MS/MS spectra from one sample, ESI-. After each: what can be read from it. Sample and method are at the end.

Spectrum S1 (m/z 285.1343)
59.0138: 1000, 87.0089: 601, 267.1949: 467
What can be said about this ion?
Ion formula probably C14H21O6-. The spectrum may be mixed. Retention 239 s. Collision energy 30.
Annotated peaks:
- 59.0138: C2H3O2-
- 87.0089: C3H3O3-

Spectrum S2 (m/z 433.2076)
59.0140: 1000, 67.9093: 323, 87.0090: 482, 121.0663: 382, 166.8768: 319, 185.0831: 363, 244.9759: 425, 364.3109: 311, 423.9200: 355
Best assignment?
Ion formula probably C20H33O10-. Retention 239 s. Collision energy 30.

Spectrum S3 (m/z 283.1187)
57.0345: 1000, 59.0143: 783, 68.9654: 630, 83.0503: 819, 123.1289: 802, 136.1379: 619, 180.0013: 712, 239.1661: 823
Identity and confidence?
Ion formula probably C14H19O6-. This scan alone may not settle the call. The spectrum may be mixed. Retention 239 s. Collision energy 30.

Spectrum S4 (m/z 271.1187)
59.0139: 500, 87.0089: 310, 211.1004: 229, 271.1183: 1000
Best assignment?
Ion formula C13H19O6-; adduct and structure open. This scan alone may not settle the call. Retention 239 s. Collision energy 30.
Annotated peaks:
- 59.0139: C2H3O2-
- 87.0089: C3H3O3-
- 271.1183: precursor

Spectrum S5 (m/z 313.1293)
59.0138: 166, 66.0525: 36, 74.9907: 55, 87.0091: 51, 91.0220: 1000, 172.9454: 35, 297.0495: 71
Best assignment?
Ion formula probably C15H21O7-. This scan alone may not settle the call. Some main peaks are unassigned, so the spectrum may be mixed. The spectrum may be mixed. Retention 239 s. Collision energy 30.

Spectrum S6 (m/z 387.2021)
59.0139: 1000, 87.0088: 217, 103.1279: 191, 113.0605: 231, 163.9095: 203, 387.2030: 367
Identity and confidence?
Ion formula probably C19H31O8-. The spectrum may be mixed. Retention 239 s. Collision energy 30.
Annotated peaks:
- 59.0139: C2H3O2-
- 87.0088: C3H3O3-
- 113.0605: C6H9O2-
- 387.2030: precursor

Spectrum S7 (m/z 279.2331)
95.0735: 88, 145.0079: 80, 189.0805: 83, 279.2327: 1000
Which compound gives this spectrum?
Ion formula probably C18H31O2-. This scan alone may not settle the call. Retention 239 s. Collision energy 30.

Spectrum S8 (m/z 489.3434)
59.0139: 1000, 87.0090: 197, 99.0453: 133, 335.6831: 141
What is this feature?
Ion formula probably C26H49O8-. This scan alone may not settle the call. The spectrum may be mixed. Retention 239 s. Collision energy 30.
Annotated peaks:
- 59.0139: C2H3O2-
- 87.0090: C3H3O3-
- 99.0453: C5H7O2-

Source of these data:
MS platform: Thermo Orbitrap ID-X Tribrid
Preparation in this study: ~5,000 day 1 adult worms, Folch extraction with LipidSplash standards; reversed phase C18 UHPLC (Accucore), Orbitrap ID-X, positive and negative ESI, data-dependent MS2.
Method: negative mode lipidomics, C18
Run type: pooled QC
Run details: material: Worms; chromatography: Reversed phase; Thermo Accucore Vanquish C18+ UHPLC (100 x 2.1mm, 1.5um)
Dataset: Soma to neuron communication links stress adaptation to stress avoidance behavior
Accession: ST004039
